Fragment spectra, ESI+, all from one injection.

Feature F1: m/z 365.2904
{77.006, 32}
{81.070, 14} = C6H9+
{89.060, 22} = C4H9O2+
{93.070, 10} = C7H9+
{95.086, 17} = C7H11+
{97.101, 12} = C7H13+
{98.984, 16}
{103.039, 36} = C4H7O3+
{103.076, 21} = C5H11O2+
{107.071, 16} = C4H11O3+
{107.086, 13} = C8H11+
{109.101, 13} = C8H13+
{115.112, 87} = C7H15O+
{117.091, 72} = C6H13O2+
{119.086, 11} = C9H11+
{121.101, 11} = C9H13+
{133.101, 11}
{173.154, 100} = C10H21O2+
Call: C19H41O6+; most likely C19H40O6 as [M+H]+. No structure assigned. It comes off at 9.7 min.

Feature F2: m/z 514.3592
{87.044, 15} = C4H7O2+
{89.060, 54} = C4H9O2+
{103.039, 100} = C4H7O3+
{103.076, 16} = C5H11O2+
{113.133, 4} = C8H17+
{117.091, 7} = C6H13O2+
{131.071, 7} = C6H11O3+
{133.086, 20}
{147.065, 10} = C6H11O4+
{147.102, 7} = C7H15O3+
{157.159, 5} = C10H21O+
{177.112, 7} = C8H17O4+
{191.092, 4} = C8H15O5+
{201.185, 13} = C12H25O2+
{207.123, 3}
{235.118, 5} = C10H19O6+
{245.211, 7} = C14H29O3+
{514.353, 5} = C24H52NO10+ precursor
Call: Tentatively CCCCCCCCOCCOCCOCCOCCOCCOCCOCCOCC(=O)O (C24H48O10, [M+NH4]+). Likely class: Carboxylic acids and derivatives. It comes off at 9.7 min.
Candidates for C24H48O10 [M+NH4]+, with the chance of each: CCCCCCCCOCCOCCOCCOCCOCCOCCOCCOCC(=O)O (0.51); none of these (0.49)

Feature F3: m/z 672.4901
{87.044, 4}
{87.081, 2}
{97.065, 17} = C6H9O+
{99.081, 6} = C6H11O+
{101.096, 5} = C6H13O+
{115.076, 74} = C6H11O2+
{117.091, 100} = C6H13O2+
{157.123, 2}
{173.118, 4}
{175.133, 36} = C9H19O3+
{233.175, 10} = C12H25O4+
{291.217, 2}
{447.347, 2}
Call: C33H70NO12+; most likely C33H66O12 as [M+NH4]+. No structure assigned. It comes off at 9.7 min.
Candidates for C33H66O12 [M+NH4]+, with the chance of each: CC(O)COC(C)COC(C)COC(C)COC(C)COC(C)COC(C)COC(C)COC(C)COC(C)COCC1CO1 (in silico) (0.13); none of these (0.87)

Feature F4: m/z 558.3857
{87.044, 15} = C4H7O2+
{89.060, 56} = C4H9O2+
{103.039, 100} = C4H7O3+
{103.076, 12} = C5H11O2+
{113.133, 4} = C8H17+
{117.091, 13} = C6H13O2+
{131.070, 6} = C6H11O3+
{133.086, 23}
{147.065, 11} = C6H11O4+
{147.102, 4} = C7H15O3+
{157.159, 5} = C10H21O+
{175.097, 3}
{177.113, 8} = C8H17O4+
{191.093, 4}
{198.186, 6} = C12H24NO+
{201.185, 13} = C12H25O2+
{235.118, 5} = C10H19O6+
{245.211, 6} = C14H29O3+
Call: Tentatively CCCCCCCCOCCOCCOCCOCCOCCOCCOCCOCCOCC(=O)O (C26H52O11, [M+NH4]+). It comes off at 9.7 min.
Candidates for C26H52O11 [M+NH4]+, with the chance of each: CCCCCCCCOCCOCCOCCOCCOCCOCCOCCOCCOCC(=O)O (0.50); none of these (0.50)

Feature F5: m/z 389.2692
{81.070, 15} = C6H9+
{95.086, 21} = C7H11+
{107.086, 15} = C8H11+
{109.101, 14} = C8H13+
{119.086, 13} = C9H11+
{121.101, 12} = C9H13+
{133.101, 15}
{145.101, 27} = C11H13+
{147.117, 54} = C11H15+
{159.117, 13} = C12H15+
{161.133, 13} = C12H17+
{187.112, 17} = C13H15O+
{199.149, 12} = C15H19+
{307.243, 16} = C23H31+
{325.253, 100} = C23H33O+
{335.238, 16} = C24H31O+
{353.248, 34} = C24H33O2+
{371.260, 54}
Call: C24H37O4+; most likely C24H36O4 as [M+H]+. No structure assigned. Likely class: Steroids and steroid derivatives. It comes off at 9.7 min.
Candidates for C24H36O4 [M+H]+, with the chance of each: 3,12-Diketocholanic acid, CC(CCC(=O)O)C1CCC2C3CCC4CC(=O)CCC4(C)C3CC(=O)C12C (0.48); 7,12-Dioxo-5beta-cholan-24-oic acid, CC(CCC(=O)O)C1CCC2C3C(=O)CC4CCCCC4(C)C3CC(=O)C12C (0.04); CC(CCC(=O)O)C1CCC2C3CCC4CCCC(=O)C4(C)C3CC(=O)C12C (0.04); 3,7-Diketocholanic acid, CC(CCC(=O)O)C1CCC2C3C(=O)CC4CC(=O)CCC4(C)C3CCC12C (0.03); none of these (0.41)

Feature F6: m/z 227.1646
{79.054, 30} = C6H7+
{81.070, 24} = C6H9+
{83.086, 19} = C6H11+
{93.070, 56} = C7H9+
{95.086, 55} = C7H11+
{97.065, 24} = C6H9O+
{107.086, 47} = C8H11+
{109.101, 56} = C8H13+
{111.081, 17} = C7H11O+
{121.101, 40} = C9H13+
{123.117, 23} = C9H15+
{135.117, 100} = C10H15+
{149.133, 95} = C11H17+
{151.112, 22} = C10H15O+
{151.148, 43} = C11H19+
{153.128, 60} = C10H17O+
{177.128, 25} = C12H17O+
{191.180, 32}
Call: Tentatively Methyl dihydrojasmonate, CCCCCC1C(=O)CCC1CC(=O)OC or a related isomer (C13H22O3, [M+H]+). It comes off at 9.7 min.
Candidates for C13H22O3 [M+H]+, with the chance of each: Methyl dihydrojasmonate, CCCCCC1C(=O)CCC1CC(=O)OC (0.44); none of these (0.56)

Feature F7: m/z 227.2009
{79.054, 26} = C6H7+
{81.070, 29} = C6H9+
{83.086, 25} = C6H11+
{93.070, 49} = C7H9+
{95.086, 77} = C7H11+
{97.065, 21} = C6H9O+
{107.086, 51} = C8H11+
{109.101, 74} = C8H13+
{121.101, 52} = C9H13+
{123.117, 33} = C9H15+
{135.117, 100}
{149.133, 96} = C11H17+
{151.112, 19}
{151.148, 66} = C11H19+
{153.128, 55} = C10H17O+
{177.128, 21}
{186.185, 30}
{191.180, 52} = C14H23+
Call: C14H27O2+; most likely C14H26O2 as [M+H]+. No structure assigned. It comes off at 9.7 min.
Candidates for C14H26O2 [M+H]+, with the chance of each: 14-hydroxytetradec-9-en-2-one, CC(=O)CCCCCCC=CCCCCO (0.26); none of these (0.74)

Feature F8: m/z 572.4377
{83.086, 11} = C6H11+
{87.044, 8} = C4H7O2+
{87.081, 22} = C5H11O+
{89.060, 76} = C4H9O2+
{101.060, 13} = C5H9O2+
{101.096, 42} = C6H13O+
{103.076, 81} = C5H11O2+
{115.112, 25} = C7H15O+
{117.091, 9} = C6H13O2+
{131.107, 26} = C7H15O2+
{133.086, 9}
{145.123, 38} = C8H17O2+
{147.102, 11} = C7H15O3+
{159.138, 100} = C9H19O2+
{161.118, 8} = C8H17O3+
{189.149, 9} = C10H21O3+
{203.165, 25} = C11H23O3+
{217.180, 9} = C12H25O3+
Call: C28H62NO10+; most likely C28H58O10 as [M+NH4]+. No structure assigned. It comes off at 9.7 min.

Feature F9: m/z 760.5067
{87.044, 2}
{103.076, 22} = C5H11O2+
{115.076, 4} = C6H11O2+
{117.091, 12} = C6H13O2+
{131.071, 100} = C6H11O3+
{161.117, 3}
{175.133, 5} = C9H19O3+
{189.113, 5} = C9H17O4+
Call: C36H74NO15+; most likely C36H70O15 as [M+NH4]+. No structure assigned. It comes off at 9.8 min.

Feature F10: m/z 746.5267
{103.076, 12} = C5H11O2+
{115.076, 3}
{117.055, 3}
{117.091, 17} = C6H13O2+
{131.071, 100} = C6H11O3+
{175.133, 6} = C9H19O3+
{189.112, 6} = C9H17O4+
{247.155, 2}
Call: C36H76NO14+; most likely C36H72O14 as [M+NH4]+. No structure assigned. It comes off at 9.8 min.
Candidates for C36H72O14 [M+NH4]+, with the chance of each: CC(O)COC(C)COC(C)COC(C)COC(C)COC(C)COC(C)COC(C)COC(C)COC(C)COC(C)COC(C)C(=O)O (in silico) (0.10); CC(O)COC(C)COC(C)COC(C)COC(C)COC(C)COC(C)COC(C)COC(C)COC(C)COC(C)COCCC(=O)O (0.05); none of these (0.85)

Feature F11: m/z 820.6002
{87.044, 7} = C4H7O2+
{89.060, 100} = C4H9O2+
{101.060, 3}
{103.075, 3}
{107.070, 3}
{115.076, 3}
{117.091, 10} = C6H13O2+
{147.102, 33} = C7H15O3+
{175.133, 4}
{205.144, 10} = C10H21O4+
Call: C40H86NO15+; most likely C40H82O15 as [M+NH4]+. No structure assigned. It comes off at 9.8 min.
Candidates for C40H82O15 [M+NH4]+, with the chance of each: CC(CO)OCC(C)OCC(C)OCC(C)OCC(C)OCC(C)OCC(C)OCC(C)OCC(C)OCC(C)OCC(C)OCC(C)OCCOCCO (in silico) (0.09); CC(O)COC(C)COC(C)COC(C)COC(C)COC(C)COC(C)COC(C)COC(C)COC(C)COC(C)COC(C)COCCOCCO (in silico) (0.03); none of these (0.88)

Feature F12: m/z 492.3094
{84.081, 27} = C5H10N+
{98.984, 5} = H4O4P+
{107.086, 2}
{130.087, 100} = C6H12NO2+
{135.117, 2}
{348.327, 3}
{376.321, 3}
{394.332, 16} = C24H44NO3+
Call: A weak lead: LPC 16:2, C24H46NO7P, [M+H]+. This scan alone may not settle the call. It comes off at 9.8 min.

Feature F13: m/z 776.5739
{99.081, 2}
{101.060, 13} = C5H9O2+
{101.096, 2}
{103.076, 100} = C5H11O2+
{115.076, 6} = C6H11O2+
{117.091, 22} = C6H13O2+
{161.118, 34} = C8H17O3+
{175.133, 9} = C9H19O3+
{219.160, 7} = C11H23O4+
{233.175, 2}
Call: C38H82NO14+; most likely C38H78O14 as [M+NH4]+. No structure assigned. It comes off at 9.8 min.
Candidates for C38H78O14 [M+NH4]+, with the chance of each: CC(O)COC(C)COC(C)COC(C)COC(C)COC(C)COC(C)COC(C)COC(C)COC(C)COC(C)COC(C)COCCO (in silico) (0.06); CCOCC(O)COC(C)COC(C)COC(C)COC(C)COC(C)COC(C)COC(C)COC(C)COC(C)COC(C)COC(C)CO (0.06); CC(CO)OCC(C)OCC(C)OCC(C)OCC(C)OCC(C)OCC(C)OCC(C)OCC(C)OCC(C)OCC(C)OCC(C)OCCO (in silico) (0.05); none of these (0.83)

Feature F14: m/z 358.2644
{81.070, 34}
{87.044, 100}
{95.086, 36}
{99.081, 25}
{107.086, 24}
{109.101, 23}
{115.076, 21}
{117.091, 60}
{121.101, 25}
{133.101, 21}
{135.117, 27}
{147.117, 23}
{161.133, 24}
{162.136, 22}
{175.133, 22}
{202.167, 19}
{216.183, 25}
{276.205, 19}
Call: By mass alone: 147.117 C11H15+, 135.117 C10H15+, 121.101 C9H13+, 117.091 C6H13O2+, 115.076 C6H11O2+, 109.101 C8H13+, 107.086 C8H11+, 99.081 C6H11O+, 95.086 C7H11+, 87.044 C4H7O2+, 81.070 C6H9+. It comes off at 9.8 min.

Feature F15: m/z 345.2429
{81.070, 7} = C6H9+
{83.049, 6} = C5H7O+
{95.086, 6} = C7H11+
{97.065, 100} = C6H9O+
{107.086, 5} = C8H11+
{109.065, 92} = C7H9O+
{109.101, 5} = C8H13+
{121.101, 6} = C9H13+
{123.081, 6} = C8H11O+
{159.117, 5} = C12H15+
{173.133, 4} = C13H17+
{253.195, 11} = C19H25+
{271.206, 23} = C19H27O+
{281.226, 9} = C21H29+
{299.237, 12} = C21H31O+
{309.222, 6} = C22H29O+
{327.233, 11} = C22H31O2+
{345.243, 83} = C22H33O3+ precursor
Call: Tentatively 3-oxo-23,24-bisnor-4-cholenoate, CC(C(=O)O)C1CCC2C3CCC4=CC(=O)CCC4(C)C3CCC12C (C22H32O3, [M+H]+). Likely class: Steroids and steroid derivatives. It comes off at 9.9 min.
Candidates for C22H32O3 [M+H]+, with the chance of each: 3-oxo-23,24-bisnor-4-cholenoate, CC(C(=O)O)C1CCC2C3CCC4=CC(=O)CCC4(C)C3CCC12C (0.56); CC(O)(C=O)C1CCC2C3CCC4=CC(=O)CCC4(C)C3CCC21C (0.06); Testosterone propionate, CCC(=O)OC1CCC2C3CC=C4CC(=O)CCC4(C)C3CCC12C (0.04); none of these (0.34)

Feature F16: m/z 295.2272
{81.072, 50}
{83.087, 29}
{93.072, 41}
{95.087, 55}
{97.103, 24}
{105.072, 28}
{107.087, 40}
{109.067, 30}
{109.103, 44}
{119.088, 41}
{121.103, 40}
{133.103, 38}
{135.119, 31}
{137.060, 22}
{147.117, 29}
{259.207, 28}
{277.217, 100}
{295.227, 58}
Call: Composition C18H31O3+; not identified further. This scan alone may not settle the call. Some main peaks are unassigned, so the spectrum may be mixed. It comes off at 9.9 min.

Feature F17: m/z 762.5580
{83.086, 10} = C6H11+
{87.044, 17} = C4H7O2+
{87.081, 24} = C5H11O+
{89.060, 100} = C4H9O2+
{101.060, 13} = C5H9O2+
{101.096, 32} = C6H13O+
{103.076, 68} = C5H11O2+
{115.076, 9} = C6H11O2+
{115.112, 29} = C7H15O+
{117.091, 21} = C6H13O2+
{131.107, 24} = C7H15O2+
{133.086, 35}
{145.123, 25} = C8H17O2+
{147.102, 18} = C7H15O3+
{159.138, 96} = C9H19O2+
{191.128, 9} = C9H19O4+
{203.165, 16} = C11H23O3+
{217.180, 11} = C12H25O3+
Call: Tentative composition C37H80NO14+. It comes off at 9.9 min.

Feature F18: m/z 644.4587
{87.044, 100} = C4H7O2+
{89.060, 9} = C4H9O2+
{99.081, 3}
{101.096, 3}
{115.076, 7} = C6H11O2+
{117.091, 54} = C6H13O2+
{131.071, 7} = C6H11O3+
{133.086, 7}
{145.086, 20} = C7H13O3+
{175.133, 20} = C9H19O3+
{203.128, 4}
{233.175, 6} = C12H25O4+
Call: C31H66NO12+; most likely C31H62O12 as [M+NH4]+. No structure assigned. It comes off at 9.9 min.

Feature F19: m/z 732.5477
{81.070, 3}
{87.044, 3}
{89.060, 3}
{97.065, 5} = C6H9O+
{99.081, 10} = C6H11O+
{101.096, 10} = C6H13O+
{115.076, 30} = C6H11O2+
{117.091, 100} = C6H13O2+
{157.123, 3}
{159.138, 3}
{175.133, 40} = C9H19O3+
{233.175, 19} = C12H25O4+
{291.218, 4}
{447.348, 3}
Call: [M+NH4]+ of C36H74O13, probably PPG (12), CC(O)COC(C)COC(C)COC(C)COC(C)COC(C)COC(C)COC(C)COC(C)COC(C)COC(C)COC(C)CO. Likely class: Organooxygen compounds. It comes off at 9.9 min.
Candidates for C36H74O13 [M+NH4]+, with the chance of each: PPG (12), CC(O)COC(C)COC(C)COC(C)COC(C)COC(C)COC(C)COC(C)COC(C)COC(C)COC(C)COC(C)CO (0.89); none of these (0.11)

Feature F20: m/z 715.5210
{81.070, 4}
{87.044, 3}
{97.065, 8} = C6H9O+
{99.081, 14} = C6H11O+
{101.096, 10} = C6H13O+
{109.101, 2}
{115.076, 35} = C6H11O2+
{117.091, 100} = C6H13O2+
{157.123, 4} = C9H17O2+
{159.139, 3}
{175.133, 30} = C9H19O3+
{233.176, 9} = C12H25O4+
{277.216, 2}
{287.202, 3}
{323.223, 3}
{341.267, 2}
{357.281, 8}
{447.349, 4}
Call: Tentatively PPG (12), CC(O)COC(C)COC(C)COC(C)COC(C)COC(C)COC(C)COC(C)COC(C)COC(C)COC(C)COC(C)CO (C36H74O13, [M+H]+). Likely class: Organooxygen compounds. It comes off at 9.9 min.
Candidates for C36H74O13 [M+H]+, with the chance of each: PPG (12), CC(O)COC(C)COC(C)COC(C)COC(C)COC(C)COC(C)COC(C)COC(C)COC(C)COC(C)COC(C)CO (0.67); none of these (0.33)

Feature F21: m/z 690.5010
{83.086, 3}
{85.101, 18} = C6H13+
{87.044, 11} = C4H7O2+
{89.060, 100} = C4H9O2+
{107.071, 3}
{117.091, 8} = C6H13O2+
{127.148, 3}
{130.086, 3}
{131.071, 4}
{133.086, 54}
{171.175, 3}
{177.112, 16} = C8H17O4+
{215.201, 5} = C13H27O2+
{221.139, 3}
{259.227, 3}
{549.488, 6}
{673.472, 2}
Call: Tentatively CCCCCCCCCOCCOCCOCCOCCOCCOCCOCCOCCOCCOCCOCCOCCO (C33H68O13, [M+NH4]+). Likely class: Organooxygen compounds. It comes off at 9.9 min.
Candidates for C33H68O13 [M+NH4]+, with the chance of each: CCCCCCCCCOCCOCCOCCOCCOCCOCCOCCOCCOCCOCCOCCOCCO (0.52); none of these (0.48)

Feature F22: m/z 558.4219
{85.101, 10} = C6H13+
{87.044, 7} = C4H7O2+
{89.060, 100} = C4H9O2+
{97.101, 2}
{103.076, 2}
{107.070, 2}
{113.132, 3}
{117.091, 4} = C6H13O2+
{127.148, 2}
{131.070, 3}
{133.086, 68}
{177.112, 21} = C8H17O4+
{221.138, 4}
{283.175, 3}
{327.202, 2}
{371.228, 9} = C16H35O9+
{415.254, 4}
{541.395, 4}
Call: Tentatively CCCCCCCCCOCCOCCOCCOCCOCCOCCOCCOCCOCCO (C27H56O10, [M+NH4]+). It comes off at 9.9 min.
Candidates for C27H56O10 [M+NH4]+, with the chance of each: CCCCCCCCCOCCOCCOCCOCCOCCOCCOCCOCCOCCO (0.69); none of these (0.31)

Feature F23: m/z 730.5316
{75.044, 2}
{87.044, 5} = C4H7O2+
{87.081, 3}
{97.065, 21} = C6H9O+
{99.081, 6} = C6H11O+
{101.096, 5} = C6H13O+
{115.076, 95} = C6H11O2+
{117.091, 100} = C6H13O2+
{157.123, 3}
{173.118, 4} = C9H17O3+
{175.133, 35} = C9H19O3+
{233.175, 11} = C12H25O4+
{291.218, 2}
{447.348, 3}
{730.536, 2} = C36H76NO13+ precursor
Call: C36H76NO13+; most likely C36H72O13 as [M+NH4]+. No structure assigned. It comes off at 10.0 min.
Candidates for C36H72O13 [M+NH4]+, with the chance of each: CC(O)COC(C)COC(C)COC(C)COC(C)COC(C)COC(C)COC(C)COC(C)COC(C)COC(C)COCC1CO1 (in silico) (0.11); none of these (0.89)

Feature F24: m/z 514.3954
{85.101, 19} = C6H13+
{87.044, 5} = C4H7O2+
{89.060, 100} = C4H9O2+
{117.091, 6} = C6H13O2+
{127.148, 3}
{133.086, 54}
{171.174, 3}
{177.112, 17} = C8H17O4+
{215.201, 7} = C13H27O2+
{221.138, 3}
{259.227, 4} = C15H31O3+
{283.175, 2}
{327.201, 3}
{371.228, 6} = C16H35O9+
{497.369, 7} = C25H53O9+
Call: Tentatively CCCCCCCCCOCCOCCOCCOCCOCCOCCOCCOCCO (C25H52O9, [M+NH4]+). Likely class: Organooxygen compounds. It comes off at 10.0 min.
Candidates for C25H52O9 [M+NH4]+, with the chance of each: CCCCCCCCCOCCOCCOCCOCCOCCOCCOCCOCCO (0.65); none of these (0.35)

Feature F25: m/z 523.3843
{79.055, 4}
{81.070, 22} = C6H9+
{87.044, 3}
{95.086, 3}
{97.065, 15} = C6H9O+
{99.081, 42} = C6H11O+
{101.096, 11} = C6H13O+
{107.086, 4}
{109.101, 3}
{115.076, 57} = C6H11O2+
{117.091, 21} = C6H13O2+
{121.101, 3}
{133.101, 3}
{157.123, 100} = C9H17O2+
{175.133, 5} = C9H19O3+
{215.164, 4} = C12H23O3+
{443.335, 21}
{447.349, 3}
Call: Tentative composition C27H55O9+. Another ion of the same compound would help confirm this. It comes off at 10.0 min.

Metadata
Source given for the study: environmental samples
Acquired on: Q Exactive
Material: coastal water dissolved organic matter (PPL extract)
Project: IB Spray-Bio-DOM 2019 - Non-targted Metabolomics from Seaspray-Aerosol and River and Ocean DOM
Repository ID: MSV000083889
